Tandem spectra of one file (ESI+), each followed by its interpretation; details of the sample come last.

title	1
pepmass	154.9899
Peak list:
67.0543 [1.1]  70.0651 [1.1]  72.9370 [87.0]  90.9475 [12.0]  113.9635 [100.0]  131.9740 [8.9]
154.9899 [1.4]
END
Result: Reads as inorganic or metal-containing ion. RT = 6.7 min

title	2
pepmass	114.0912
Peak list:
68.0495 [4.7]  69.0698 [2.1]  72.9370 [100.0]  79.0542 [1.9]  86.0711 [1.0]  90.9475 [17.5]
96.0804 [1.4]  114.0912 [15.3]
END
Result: Tentative composition C6H12NO+. Possibly formed in the source. Much of the strong signal is not assigned to this ion. RT = 6.6 min

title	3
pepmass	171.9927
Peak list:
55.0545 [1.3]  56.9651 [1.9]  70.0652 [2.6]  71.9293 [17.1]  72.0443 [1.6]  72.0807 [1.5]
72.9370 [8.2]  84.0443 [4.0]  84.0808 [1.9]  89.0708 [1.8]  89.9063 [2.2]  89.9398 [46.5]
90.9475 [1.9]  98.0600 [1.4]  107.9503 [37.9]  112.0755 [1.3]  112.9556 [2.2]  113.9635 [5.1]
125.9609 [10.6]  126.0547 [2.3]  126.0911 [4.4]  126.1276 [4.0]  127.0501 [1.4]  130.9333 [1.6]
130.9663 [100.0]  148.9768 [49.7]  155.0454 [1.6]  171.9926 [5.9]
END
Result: Reads as inorganic or metal-containing ion. RT = 6.6 min

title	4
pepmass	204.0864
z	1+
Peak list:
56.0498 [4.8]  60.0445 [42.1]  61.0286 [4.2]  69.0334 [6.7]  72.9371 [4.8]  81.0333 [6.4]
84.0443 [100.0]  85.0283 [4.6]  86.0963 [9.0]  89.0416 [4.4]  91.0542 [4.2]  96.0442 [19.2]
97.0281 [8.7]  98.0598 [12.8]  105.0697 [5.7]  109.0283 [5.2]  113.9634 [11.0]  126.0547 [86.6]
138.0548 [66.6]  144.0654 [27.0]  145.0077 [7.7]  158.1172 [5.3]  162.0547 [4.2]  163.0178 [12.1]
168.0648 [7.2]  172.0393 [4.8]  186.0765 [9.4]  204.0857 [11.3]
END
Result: Tentatively N-acetylglucosamine, CC(=O)NC1C(O)OC(CO)C(O)C1O (C8H15NO6, [M+H-H2O]+). Likely class: Organooxygen compounds. RT = 6.7 min.
Chance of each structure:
  N-acetylglucosamine, CC(=O)NC1C(O)OC(CO)C(O)C1O as [M+H-H2O]+ (0.57)
  N-Acetyl-glucopyranosylamine, CC(=O)NC1OC(CO)C(O)C(O)C1O as [M+H-H2O]+ (0.10)
  CC1=NC2C(O1)OC(CO)C(O)C2O as [M+H]+ (0.04)
  none of these (0.29)
Peak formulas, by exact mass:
  56.0498 = C3H6N+
  60.0445 = C2H6NO+
  61.0286 = C2H5O2+
  69.0334 = C4H5O+
  81.0333 = C5H5O+
  84.0443 = C4H6NO+
  85.0283 = C4H5O2+
  86.0963 = C5H12N+
  91.0542 = C7H7+
  96.0442 = C5H6NO+
  97.0281 = C5H5O2+
  98.0598 = C5H8NO+
  109.0283 = C6H5O2+ loss of C2H9NO3
  126.0547 = C6H8NO2+ loss of C2H6O3
  138.0548 = C7H8NO2+ loss of CH6O3
  144.0654 = C6H10NO3+ loss of C2H4O2
  168.0648 = C8H10NO3+ loss of 2 H2O
  186.0765 = C8H12NO4+ loss of H2O
  204.0857 = precursor

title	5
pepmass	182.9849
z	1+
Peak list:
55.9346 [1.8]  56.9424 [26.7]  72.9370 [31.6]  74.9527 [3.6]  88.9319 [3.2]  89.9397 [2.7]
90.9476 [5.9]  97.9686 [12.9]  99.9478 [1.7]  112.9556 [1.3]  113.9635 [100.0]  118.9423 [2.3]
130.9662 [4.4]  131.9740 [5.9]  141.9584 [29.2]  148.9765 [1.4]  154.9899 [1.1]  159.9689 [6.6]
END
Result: Reads as inorganic or metal-containing ion. RT = 6.7 min

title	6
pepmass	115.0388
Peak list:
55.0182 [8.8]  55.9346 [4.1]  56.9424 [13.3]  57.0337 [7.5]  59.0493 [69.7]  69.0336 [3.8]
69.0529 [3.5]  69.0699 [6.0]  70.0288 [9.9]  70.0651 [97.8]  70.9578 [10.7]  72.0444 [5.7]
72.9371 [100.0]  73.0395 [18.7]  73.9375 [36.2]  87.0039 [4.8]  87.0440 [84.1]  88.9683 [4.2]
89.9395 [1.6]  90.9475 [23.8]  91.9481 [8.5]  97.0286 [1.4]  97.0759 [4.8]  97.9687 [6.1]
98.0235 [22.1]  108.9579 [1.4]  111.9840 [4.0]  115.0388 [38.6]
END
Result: Losses from the precursor: CO to 87.0440. Low-mass fragments fit 87.0440 C4H7O2+, 73.0395 C2H5N2O+, 70.0288 C3H4NO+, 59.0493 C3H7O+, 57.0337 C3H5O+, 55.0182 C3H3O+. RT = 6.6 min

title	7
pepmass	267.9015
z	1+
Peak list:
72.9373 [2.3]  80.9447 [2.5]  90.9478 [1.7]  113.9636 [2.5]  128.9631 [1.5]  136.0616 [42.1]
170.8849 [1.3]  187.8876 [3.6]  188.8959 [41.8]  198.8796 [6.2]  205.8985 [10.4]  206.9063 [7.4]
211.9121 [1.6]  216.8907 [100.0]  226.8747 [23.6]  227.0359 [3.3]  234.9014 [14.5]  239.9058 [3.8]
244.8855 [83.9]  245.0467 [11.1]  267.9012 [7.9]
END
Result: Reads as inorganic or metal-containing ion. RT = 6.6 min

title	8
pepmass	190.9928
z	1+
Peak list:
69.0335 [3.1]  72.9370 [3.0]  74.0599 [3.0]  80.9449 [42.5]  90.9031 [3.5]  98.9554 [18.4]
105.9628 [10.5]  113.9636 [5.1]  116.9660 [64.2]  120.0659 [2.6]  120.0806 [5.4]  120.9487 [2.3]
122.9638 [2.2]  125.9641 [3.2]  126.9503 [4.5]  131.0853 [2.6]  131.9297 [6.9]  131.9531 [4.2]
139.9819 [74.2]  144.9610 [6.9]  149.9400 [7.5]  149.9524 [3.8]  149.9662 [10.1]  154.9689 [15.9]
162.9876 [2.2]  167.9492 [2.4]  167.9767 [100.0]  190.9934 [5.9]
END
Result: Reads as inorganic or metal-containing ion. RT = 6.6 min

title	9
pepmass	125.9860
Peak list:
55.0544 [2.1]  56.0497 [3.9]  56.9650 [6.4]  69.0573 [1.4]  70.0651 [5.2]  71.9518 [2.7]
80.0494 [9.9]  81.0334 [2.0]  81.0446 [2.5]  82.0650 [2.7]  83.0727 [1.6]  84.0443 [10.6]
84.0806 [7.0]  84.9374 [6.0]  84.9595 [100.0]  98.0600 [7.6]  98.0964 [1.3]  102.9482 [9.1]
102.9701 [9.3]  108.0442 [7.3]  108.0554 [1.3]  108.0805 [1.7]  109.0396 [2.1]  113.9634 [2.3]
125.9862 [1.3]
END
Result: Reads as calcium adduct ion (CaC3H4NO2+). RT = 6.7 min

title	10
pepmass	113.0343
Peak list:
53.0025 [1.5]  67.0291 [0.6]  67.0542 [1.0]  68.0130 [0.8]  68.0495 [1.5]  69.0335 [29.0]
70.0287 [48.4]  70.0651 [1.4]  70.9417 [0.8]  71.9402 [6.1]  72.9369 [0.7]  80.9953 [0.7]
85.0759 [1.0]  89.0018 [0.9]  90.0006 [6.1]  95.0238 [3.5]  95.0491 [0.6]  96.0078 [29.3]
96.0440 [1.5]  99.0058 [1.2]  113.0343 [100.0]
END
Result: Tentatively Uracil, O=c1cc[nH]c(=O)[nH]1 or a related isomer (C4H4N2O2, [M+H]+). Likely class: Diazines. RT = 6.6 min.
Chance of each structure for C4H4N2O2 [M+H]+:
  Uracil, O=c1cc[nH]c(=O)[nH]1 (0.41)
  none of these (0.59)
Peak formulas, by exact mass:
  70.0287 = C3H4NO+ loss of HNCO
  95.0238 = C4H3N2O+ loss of H2O
  96.0078 = C4H2NO2+ loss of NH3
  113.0343 = precursor

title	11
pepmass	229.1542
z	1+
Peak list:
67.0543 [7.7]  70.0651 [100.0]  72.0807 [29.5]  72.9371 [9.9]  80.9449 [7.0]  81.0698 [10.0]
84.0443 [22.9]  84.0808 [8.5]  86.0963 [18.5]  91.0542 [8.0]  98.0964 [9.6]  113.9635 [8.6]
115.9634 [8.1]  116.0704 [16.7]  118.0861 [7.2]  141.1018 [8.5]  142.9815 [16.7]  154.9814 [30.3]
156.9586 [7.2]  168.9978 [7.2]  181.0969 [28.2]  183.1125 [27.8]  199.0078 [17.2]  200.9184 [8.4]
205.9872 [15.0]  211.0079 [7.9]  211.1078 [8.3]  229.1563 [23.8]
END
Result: Likely formula C11H20N2O3 ([M+H]+, ion C11H21N2O3+). Likely class: Carboxylic acids and derivatives. RT = 6.7 min.
Peak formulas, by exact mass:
  67.0543 = C5H7+
  70.0651 = C4H8N+
  72.0807 = C4H10N+
  81.0698 = C6H9+
  84.0443 = C4H6NO+
  84.0808 = C5H10N+
  86.0963 = C5H12N+
  91.0542 = C7H7+
  98.0964 = C6H12N+
  116.0704 = C5H10NO2+
  118.0861 = C5H12NO2+
  141.1018 = C7H13N2O+ loss of C4H8O2
  181.0969 = C9H13N2O2+ loss of C2H8O
  183.1125 = C9H15N2O2+ loss of C2H6O
  229.1563 = precursor

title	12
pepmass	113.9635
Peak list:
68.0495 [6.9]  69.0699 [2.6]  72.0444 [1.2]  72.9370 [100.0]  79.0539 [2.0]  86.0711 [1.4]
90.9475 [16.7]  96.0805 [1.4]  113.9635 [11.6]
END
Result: Reads as iron adduct ion (FeC2H4NO+). RT = 6.7 min

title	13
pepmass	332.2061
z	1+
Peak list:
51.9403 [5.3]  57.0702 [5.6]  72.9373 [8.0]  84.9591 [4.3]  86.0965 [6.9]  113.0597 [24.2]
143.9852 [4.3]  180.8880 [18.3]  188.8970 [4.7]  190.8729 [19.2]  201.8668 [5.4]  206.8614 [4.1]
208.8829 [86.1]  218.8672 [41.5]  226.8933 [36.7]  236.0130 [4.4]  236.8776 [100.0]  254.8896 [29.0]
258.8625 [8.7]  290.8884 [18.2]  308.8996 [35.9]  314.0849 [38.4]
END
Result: Low-mass fragments fit 113.0597 C6H9O2+, 86.0965 C5H12N+, 57.0702 C4H9+. RT = 6.6 min

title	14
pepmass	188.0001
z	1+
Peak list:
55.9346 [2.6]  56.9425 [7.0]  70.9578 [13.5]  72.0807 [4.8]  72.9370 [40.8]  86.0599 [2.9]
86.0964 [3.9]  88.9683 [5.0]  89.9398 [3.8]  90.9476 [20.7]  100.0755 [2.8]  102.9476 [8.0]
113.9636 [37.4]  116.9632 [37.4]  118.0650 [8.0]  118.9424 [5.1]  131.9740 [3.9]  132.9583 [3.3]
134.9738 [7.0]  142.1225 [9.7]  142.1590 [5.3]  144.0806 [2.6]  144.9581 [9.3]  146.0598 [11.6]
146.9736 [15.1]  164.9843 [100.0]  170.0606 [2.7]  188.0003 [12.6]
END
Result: Reads as inorganic or metal-containing ion. RT = 6.7 min

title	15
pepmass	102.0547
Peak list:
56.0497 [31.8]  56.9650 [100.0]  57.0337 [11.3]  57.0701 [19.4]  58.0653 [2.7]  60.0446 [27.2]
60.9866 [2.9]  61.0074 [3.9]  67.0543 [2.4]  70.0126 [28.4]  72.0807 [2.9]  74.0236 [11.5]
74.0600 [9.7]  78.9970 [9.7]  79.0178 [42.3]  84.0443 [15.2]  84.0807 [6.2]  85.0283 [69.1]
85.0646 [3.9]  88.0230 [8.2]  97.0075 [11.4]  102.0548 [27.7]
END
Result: Tentative composition C4H8NO2+. RT = 6.7 min

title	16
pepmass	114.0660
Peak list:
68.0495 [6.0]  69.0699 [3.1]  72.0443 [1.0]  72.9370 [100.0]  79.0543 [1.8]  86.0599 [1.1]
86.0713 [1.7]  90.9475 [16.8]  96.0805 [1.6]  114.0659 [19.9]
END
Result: Tentative composition C4H8N3O+. Much of the strong signal is not assigned to this ion. RT = 6.7 min

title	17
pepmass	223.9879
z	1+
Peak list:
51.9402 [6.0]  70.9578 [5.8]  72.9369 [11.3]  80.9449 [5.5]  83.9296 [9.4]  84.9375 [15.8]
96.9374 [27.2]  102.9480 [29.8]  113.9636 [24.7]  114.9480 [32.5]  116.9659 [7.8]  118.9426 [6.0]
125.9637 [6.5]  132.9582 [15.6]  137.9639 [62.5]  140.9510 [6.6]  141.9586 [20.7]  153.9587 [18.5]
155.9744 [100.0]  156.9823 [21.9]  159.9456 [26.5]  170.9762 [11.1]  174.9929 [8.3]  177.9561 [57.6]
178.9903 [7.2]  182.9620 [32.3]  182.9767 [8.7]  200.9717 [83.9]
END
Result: Reads as inorganic or metal-containing ion. This scan alone may not settle the call. RT = 6.7 min

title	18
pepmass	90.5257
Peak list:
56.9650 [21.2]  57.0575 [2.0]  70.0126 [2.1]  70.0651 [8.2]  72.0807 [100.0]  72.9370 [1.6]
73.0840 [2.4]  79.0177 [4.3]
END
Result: Unassigned. RT = 6.6 min

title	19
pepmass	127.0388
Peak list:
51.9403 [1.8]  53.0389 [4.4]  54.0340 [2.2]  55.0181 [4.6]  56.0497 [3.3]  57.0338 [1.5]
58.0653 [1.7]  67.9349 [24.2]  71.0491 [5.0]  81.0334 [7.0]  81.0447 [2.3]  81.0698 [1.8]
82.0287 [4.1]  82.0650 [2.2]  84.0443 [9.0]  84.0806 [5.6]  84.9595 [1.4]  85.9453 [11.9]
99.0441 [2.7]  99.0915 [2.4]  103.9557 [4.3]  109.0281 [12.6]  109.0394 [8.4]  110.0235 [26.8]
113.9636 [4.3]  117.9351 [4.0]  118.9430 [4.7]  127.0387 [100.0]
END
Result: Losses from the precursor: H2O to 109.0281, CO to 99.0441, CH2O2 to 81.0334, C2H2O3 to 53.0389. Low-mass fragments fit 109.0281 C6H5O2+, 99.0441 C5H7O2+, 82.0287 C4H4NO+, 81.0447 C4H5N2+, 81.0334 C5H5O+, 71.0491 C4H7O+, 57.0338 C3H5O+, 55.0181 C3H3O+, 54.0340 C3H4N+, 53.0389 C4H5+. RT = 6.6 min

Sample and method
Organism: Mus musculus
MS platform: Q Exactive
Preparation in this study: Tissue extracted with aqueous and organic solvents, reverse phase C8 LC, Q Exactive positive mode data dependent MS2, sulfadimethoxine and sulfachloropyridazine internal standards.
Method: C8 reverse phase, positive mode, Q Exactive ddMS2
Treatment: uninfected control
Material: small intestine contents
Time: 12 days post infection
Project: Mice GIMap Small-Intestine Positive
